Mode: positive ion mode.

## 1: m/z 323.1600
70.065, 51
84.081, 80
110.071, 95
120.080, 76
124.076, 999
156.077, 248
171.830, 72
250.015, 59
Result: By mass alone: 156.077 C6H10N3O2+, 124.076 C7H10NO+, 120.080 C8H10N+, 110.071 C5H8N3+, 84.081 C5H10N+. tR 153 s.

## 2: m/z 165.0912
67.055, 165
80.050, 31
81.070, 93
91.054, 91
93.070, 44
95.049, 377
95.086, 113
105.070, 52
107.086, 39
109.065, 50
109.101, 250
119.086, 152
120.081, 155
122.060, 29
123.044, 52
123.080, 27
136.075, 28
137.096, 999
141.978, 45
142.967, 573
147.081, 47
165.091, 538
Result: Neutral losses: CO to 137.096, CH2O2 to 119.086. By mass alone: 137.096 C9H13O+, 120.081 C8H10N+, 109.101 C8H13+, 95.049 C6H7O+, 67.055 C5H7+. tR 153 s.

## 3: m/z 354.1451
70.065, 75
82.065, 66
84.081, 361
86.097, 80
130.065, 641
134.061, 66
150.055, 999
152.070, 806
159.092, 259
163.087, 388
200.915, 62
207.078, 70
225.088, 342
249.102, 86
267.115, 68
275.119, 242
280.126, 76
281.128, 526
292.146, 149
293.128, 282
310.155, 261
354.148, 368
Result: Neutral losses: CO2 to 310.155. Ion C19H20N3O4+, likely [M+H]+ of C19H19N3O4; structure open. tR 153 s.
Structure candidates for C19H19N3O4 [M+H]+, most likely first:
  Cc1ncc(CO)c(C2NC(C(=O)O)Cc3c2[nH]c2ccccc32)c1O (0.46)
  Cc1ncc(CO)c(C=NC(Cc2c[nH]c3ccccc23)C(=O)O)c1O (0.09)
  O=C(O)C1=CC(=CC=NC(Cc2c[nH]c3ccccc23)C(=O)O)CCN1 (0.03)
  other (0.42)

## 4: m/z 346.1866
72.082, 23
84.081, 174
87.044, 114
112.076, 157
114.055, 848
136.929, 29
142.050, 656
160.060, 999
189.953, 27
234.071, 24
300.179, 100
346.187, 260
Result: By mass alone: 142.050 C6H8NO3+, 114.055 C5H8NO2+, 112.076 C6H10NO+, 87.044 C4H7O2+, 84.081 C5H10N+. tR 154 s.

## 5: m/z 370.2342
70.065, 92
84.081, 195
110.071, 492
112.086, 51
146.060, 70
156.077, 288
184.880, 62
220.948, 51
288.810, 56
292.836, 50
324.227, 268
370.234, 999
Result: Tentative composition C18H32N3O5+. tR 155 s.

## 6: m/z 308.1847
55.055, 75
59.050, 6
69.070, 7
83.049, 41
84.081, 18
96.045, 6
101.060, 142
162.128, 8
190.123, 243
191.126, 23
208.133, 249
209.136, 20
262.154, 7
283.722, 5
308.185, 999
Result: Tentative composition C17H26NO4+. tR 155 s.

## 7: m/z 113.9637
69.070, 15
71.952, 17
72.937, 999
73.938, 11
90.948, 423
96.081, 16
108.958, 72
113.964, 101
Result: Likely iron adduct ion: FeC2H4NO+. tR 155 s.

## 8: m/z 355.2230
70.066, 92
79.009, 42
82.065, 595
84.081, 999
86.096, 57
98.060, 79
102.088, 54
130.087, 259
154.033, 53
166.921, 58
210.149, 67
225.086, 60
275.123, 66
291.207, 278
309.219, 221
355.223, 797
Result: Neutral losses: CH2O2 to 309.219, CH2O2 + H2O to 291.207. Tentative composition C18H31N2O5+. A better scan would help confirm this. tR 156 s.

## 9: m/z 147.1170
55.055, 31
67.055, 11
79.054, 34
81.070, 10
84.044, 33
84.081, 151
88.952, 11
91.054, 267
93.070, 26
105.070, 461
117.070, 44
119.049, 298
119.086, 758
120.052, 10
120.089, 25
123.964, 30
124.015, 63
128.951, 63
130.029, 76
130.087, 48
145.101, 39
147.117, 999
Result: Neutral losses: C2H4 to 119.086, C3H6 to 105.070, C4H8 to 91.054. By mass alone: 145.101 C11H13+, 119.086 C9H11+, 117.070 C9H9+, 105.070 C8H9+, 91.054 C7H7+. tR 158 s.

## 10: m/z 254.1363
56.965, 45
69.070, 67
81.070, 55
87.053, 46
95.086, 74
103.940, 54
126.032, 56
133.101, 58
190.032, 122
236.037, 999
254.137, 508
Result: Ion formula C11H21NNaO4+; adduct and structure open. Another ion of the same compound would help confirm this. Some main peaks are unassigned, so the spectrum may be mixed. tR 158 s.

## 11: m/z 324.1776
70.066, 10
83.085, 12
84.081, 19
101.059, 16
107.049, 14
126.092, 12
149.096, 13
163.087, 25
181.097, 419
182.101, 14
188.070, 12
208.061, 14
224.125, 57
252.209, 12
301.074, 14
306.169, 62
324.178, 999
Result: Tentative composition C15H27NNaO5+. A better scan would help confirm this. tR 158 s.

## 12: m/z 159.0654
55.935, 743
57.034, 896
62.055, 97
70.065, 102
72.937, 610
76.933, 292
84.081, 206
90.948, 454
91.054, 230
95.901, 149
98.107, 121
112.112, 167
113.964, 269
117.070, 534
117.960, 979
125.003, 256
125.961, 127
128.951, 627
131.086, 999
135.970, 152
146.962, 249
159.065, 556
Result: By mass alone: 91.054 C7H7+, 57.034 C3H5O+. tR 158 s.

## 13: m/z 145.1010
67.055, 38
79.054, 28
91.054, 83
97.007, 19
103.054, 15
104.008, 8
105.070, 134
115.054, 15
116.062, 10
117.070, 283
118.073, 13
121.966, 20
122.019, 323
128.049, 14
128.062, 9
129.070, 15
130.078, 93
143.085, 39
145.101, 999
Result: Neutral losses: C2H4 to 117.070, C6H6 to 67.055. Ion formula C11H13+; adduct and structure open. Possibly formed in the source. tR 161 s.

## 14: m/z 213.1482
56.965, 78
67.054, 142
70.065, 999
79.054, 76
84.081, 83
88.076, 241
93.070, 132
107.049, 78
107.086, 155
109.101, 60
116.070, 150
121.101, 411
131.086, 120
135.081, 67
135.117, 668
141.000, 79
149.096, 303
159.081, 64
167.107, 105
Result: Neutral losses: C2H6O to 167.107. By mass alone: 135.117 C10H15+, 121.101 C9H13+, 107.086 C8H11+, 93.070 C7H9+, 67.054 C5H7+. tR 162 s.

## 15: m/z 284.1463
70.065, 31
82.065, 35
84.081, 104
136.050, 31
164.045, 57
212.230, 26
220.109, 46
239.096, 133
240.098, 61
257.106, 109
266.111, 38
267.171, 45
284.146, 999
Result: Tentative composition C12H23NNaO5+. Another ion of the same compound would help confirm this. tR 162 s.

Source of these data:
Sample origin: Mus musculus
MS platform: Q Exactive
Treatment: BBS (control)
Latitude and longitude as deposited: 42.06 N, 87.67 W
Method: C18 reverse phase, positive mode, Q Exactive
Time: surgery
Extract: methanol-water (1:1)
Sleep: ad libitum
Strain: C57BL/6N
Material: stool
Project: ONR Primary - Stool
Accession: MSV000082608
